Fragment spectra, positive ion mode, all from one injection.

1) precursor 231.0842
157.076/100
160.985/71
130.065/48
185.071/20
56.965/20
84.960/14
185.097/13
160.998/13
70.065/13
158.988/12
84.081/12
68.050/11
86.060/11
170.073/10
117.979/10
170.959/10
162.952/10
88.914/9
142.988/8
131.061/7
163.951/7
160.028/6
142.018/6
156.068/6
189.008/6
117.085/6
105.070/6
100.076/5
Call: Low-mass fragments fit 157.076 C10H9N2+, 86.060 C4H8NO+, 84.081 C5H10N+, 70.065 C4H8N+, 68.050 C4H6N+. CE 40.

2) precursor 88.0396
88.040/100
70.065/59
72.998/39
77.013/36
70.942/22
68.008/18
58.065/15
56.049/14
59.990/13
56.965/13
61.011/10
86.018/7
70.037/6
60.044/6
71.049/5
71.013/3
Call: Tentative composition C3H6NO2+. The call may need more than this one scan. CE 20.

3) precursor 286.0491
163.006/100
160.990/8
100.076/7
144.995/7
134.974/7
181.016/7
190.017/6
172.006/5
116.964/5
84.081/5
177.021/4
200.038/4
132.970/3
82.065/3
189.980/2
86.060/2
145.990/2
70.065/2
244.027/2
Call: Probably not a sample metabolite as such: iron adduct ion, FeC9H16N3O4+. Estimated probability 0.79. CE 40.

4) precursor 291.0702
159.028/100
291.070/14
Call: Likely formula C10H12N4O5 ([M+Na]+, ion C10H12N4NaO5+). Estimated probability 0.79. CE 20.
Candidates for C10H12N4O5 [M+Na]+, with the chance of each: Inosine, O=c1nc[nH]c2c1ncn2C1OC(CO)C(O)C1O: 32%; Allopurinol riboside, OCC1OC(n2ncc3c(O)ncnc32)C(O)C1O: 3%; not listed: 65%

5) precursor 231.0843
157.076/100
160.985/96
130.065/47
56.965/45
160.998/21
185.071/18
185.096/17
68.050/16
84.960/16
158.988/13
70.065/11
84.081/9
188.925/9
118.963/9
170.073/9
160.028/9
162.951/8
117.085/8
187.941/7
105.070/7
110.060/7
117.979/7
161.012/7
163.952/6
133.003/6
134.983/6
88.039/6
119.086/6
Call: Low-mass fragments fit 157.076 C10H9N2+, 105.070 C8H9+, 84.081 C5H10N+, 70.065 C4H8N+, 68.050 C4H6N+. CE 40.

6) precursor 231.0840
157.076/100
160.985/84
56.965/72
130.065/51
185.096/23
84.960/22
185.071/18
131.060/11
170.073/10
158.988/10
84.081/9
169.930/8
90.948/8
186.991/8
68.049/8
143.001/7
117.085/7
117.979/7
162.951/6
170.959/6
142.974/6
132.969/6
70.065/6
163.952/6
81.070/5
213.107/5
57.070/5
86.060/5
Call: Low-mass fragments fit 157.076 C10H9N2+, 131.060 C8H7N2+, 84.081 C5H10N+, 70.065 C4H8N+, 68.049 C4H6N+. CE 40.

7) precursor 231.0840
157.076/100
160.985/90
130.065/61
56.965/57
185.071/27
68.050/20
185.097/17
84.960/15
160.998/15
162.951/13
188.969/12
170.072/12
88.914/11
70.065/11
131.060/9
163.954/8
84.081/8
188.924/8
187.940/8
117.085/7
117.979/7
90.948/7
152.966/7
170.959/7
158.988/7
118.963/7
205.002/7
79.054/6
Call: Low-mass fragments fit 157.076 C10H9N2+, 131.060 C8H7N2+, 84.081 C5H10N+, 70.065 C4H8N+, 68.050 C4H6N+. CE 40.

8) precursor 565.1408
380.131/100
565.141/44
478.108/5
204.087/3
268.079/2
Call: Tentative formulas, best first: C30H26N2NaO6S+ (100% of fragment height). CE 15.

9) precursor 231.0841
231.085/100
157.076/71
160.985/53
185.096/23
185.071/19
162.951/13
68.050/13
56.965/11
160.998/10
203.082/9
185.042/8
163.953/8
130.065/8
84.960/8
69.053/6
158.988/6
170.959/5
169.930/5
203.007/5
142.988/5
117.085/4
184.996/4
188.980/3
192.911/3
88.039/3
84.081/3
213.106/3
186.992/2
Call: Mass differences fit C2H6O to 185.042. Low-mass fragments fit 157.076 C10H9N2+, 68.050 C4H6N+. CE 30.

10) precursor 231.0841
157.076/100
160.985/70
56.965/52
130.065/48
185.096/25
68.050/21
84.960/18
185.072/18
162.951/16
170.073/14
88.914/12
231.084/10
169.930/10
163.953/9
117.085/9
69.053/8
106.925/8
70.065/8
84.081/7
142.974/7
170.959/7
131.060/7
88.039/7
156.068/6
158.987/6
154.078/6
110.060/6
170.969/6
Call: Low-mass fragments fit 157.076 C10H9N2+, 131.060 C8H7N2+, 84.081 C5H10N+, 70.065 C4H8N+, 68.050 C4H6N+. CE 40.

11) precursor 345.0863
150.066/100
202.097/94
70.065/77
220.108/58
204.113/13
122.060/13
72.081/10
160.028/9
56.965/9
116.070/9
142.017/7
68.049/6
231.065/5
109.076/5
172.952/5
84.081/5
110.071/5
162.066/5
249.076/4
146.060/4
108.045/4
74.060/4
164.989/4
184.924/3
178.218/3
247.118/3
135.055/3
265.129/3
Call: Tentative formulas, best first: C15H14ClN6O2+ (82% of fragment height). The first would be C15H13ClN6O2 as [M+H]+. Low-mass fragments fit 122.060 C7H8NO+, 109.076 C6H9N2+, 72.081 C4H10N+, 70.065 C4H8N+, 68.049 C4H6N+. Often a marker: 70.065 (proline immonium); isomers are possible. CE 50.

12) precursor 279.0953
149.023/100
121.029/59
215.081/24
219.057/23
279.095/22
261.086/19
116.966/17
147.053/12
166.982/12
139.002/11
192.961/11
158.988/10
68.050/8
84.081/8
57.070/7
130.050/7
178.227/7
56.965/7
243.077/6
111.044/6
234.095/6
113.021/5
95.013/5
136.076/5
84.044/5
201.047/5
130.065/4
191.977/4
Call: Likely formula C11H16N2O5 ([M+Na]+, ion C11H16N2NaO5+). This scan alone may not settle the call. Estimated probability 0.90. CE 40.
Candidates for C11H16N2O5 [M+Na]+, with the chance of each: 1-(beta-Ribofuranosyl)-1,4-dihydronicotinamide, NC(=O)C1=CN(C2OC(CO)C(O)C2O)C=CC1: 28%; O=C(NC1OC(CO)C(O)C1O)C1C=CC=NC1: 7%; C=C1NC(=O)C(C)=CN1C1OC(CO)C(O)C1O: 5%; not listed: 60%

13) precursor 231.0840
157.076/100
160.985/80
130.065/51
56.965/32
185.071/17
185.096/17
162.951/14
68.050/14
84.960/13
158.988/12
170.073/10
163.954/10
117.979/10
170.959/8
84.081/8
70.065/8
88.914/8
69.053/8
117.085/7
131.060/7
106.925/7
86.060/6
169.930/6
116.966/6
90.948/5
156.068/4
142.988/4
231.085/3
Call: Low-mass fragments fit 157.076 C10H9N2+, 131.060 C8H7N2+, 84.081 C5H10N+, 70.065 C4H8N+, 68.050 C4H6N+. CE 40.

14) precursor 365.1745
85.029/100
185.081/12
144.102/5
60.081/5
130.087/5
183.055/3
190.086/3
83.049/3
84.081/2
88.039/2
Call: Likely formula C15H28N2O6S ([M+H]+, ion C15H29N2O6S+). Estimated probability 0.71. CE 40.
Candidates for C15H28N2O6S [M+H]+, with the chance of each: CC(SCC(N)C(=O)O)C(C)C(=O)OC(CC(=O)[O-])C[N+](C)(C)C (in silico): 12%; not listed: 88%

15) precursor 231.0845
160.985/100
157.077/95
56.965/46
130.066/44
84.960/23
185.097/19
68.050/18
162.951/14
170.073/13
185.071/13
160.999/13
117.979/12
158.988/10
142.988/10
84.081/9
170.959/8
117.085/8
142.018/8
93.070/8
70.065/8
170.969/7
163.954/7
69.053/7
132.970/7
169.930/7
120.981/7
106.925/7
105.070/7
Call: Low-mass fragments fit 157.077 C10H9N2+, 93.070 C7H9+, 84.081 C5H10N+, 70.065 C4H8N+, 68.050 C4H6N+. CE 40.

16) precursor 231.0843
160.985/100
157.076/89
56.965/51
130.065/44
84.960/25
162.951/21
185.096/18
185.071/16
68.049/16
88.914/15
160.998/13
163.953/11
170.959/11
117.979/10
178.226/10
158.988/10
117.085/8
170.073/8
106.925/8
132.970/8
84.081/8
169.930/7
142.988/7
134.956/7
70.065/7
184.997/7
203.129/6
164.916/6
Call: Low-mass fragments fit 157.076 C10H9N2+, 84.081 C5H10N+, 70.065 C4H8N+, 68.049 C4H6N+. CE 40.

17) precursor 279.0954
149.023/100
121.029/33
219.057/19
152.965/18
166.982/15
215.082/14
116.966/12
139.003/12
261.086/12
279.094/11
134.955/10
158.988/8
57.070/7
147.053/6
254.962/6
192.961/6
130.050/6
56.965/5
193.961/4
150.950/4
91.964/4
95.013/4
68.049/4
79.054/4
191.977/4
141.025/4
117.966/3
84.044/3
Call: Likely formula C11H16N2O5 ([M+Na]+, ion C11H16N2NaO5+). This scan alone may not settle the call. Estimated probability 0.90. CE 40.
Candidates for C11H16N2O5 [M+Na]+, with the chance of each: 1-(beta-Ribofuranosyl)-1,4-dihydronicotinamide, NC(=O)C1=CN(C2OC(CO)C(O)C2O)C=CC1: 28%; O=C(NC1OC(CO)C(O)C1O)C1C=CC=NC1: 7%; C=C1NC(=O)C(C)=CN1C1OC(CO)C(O)C1O: 5%; not listed: 60%

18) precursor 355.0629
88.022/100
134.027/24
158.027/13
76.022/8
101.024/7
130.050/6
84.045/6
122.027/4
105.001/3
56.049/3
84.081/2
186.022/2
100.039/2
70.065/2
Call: Tentative formulas, best first: C11H19N2O7S2+ (97% of fragment height). The first would be C11H18N2O7S2 as [M+H]+. Low-mass fragments fit 130.050 C5H8NO3+, 101.024 C4H5O3+, 84.045 C4H6NO+. CE 50.

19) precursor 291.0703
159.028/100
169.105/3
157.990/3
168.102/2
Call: Likely formula C10H12N4O5 ([M+Na]+, ion C10H12N4NaO5+). This scan alone may not settle the call. Estimated probability 0.73. CE 30.
Candidates for C10H12N4O5 [M+Na]+, with the chance of each: Inosine, O=c1nc[nH]c2c1ncn2C1OC(CO)C(O)C1O: 26%; Allopurinol riboside, OCC1OC(n2ncc3c(O)ncnc32)C(O)C1O: 3%; not listed: 71%

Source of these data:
Species named by the depositors: Homo sapiens
Project: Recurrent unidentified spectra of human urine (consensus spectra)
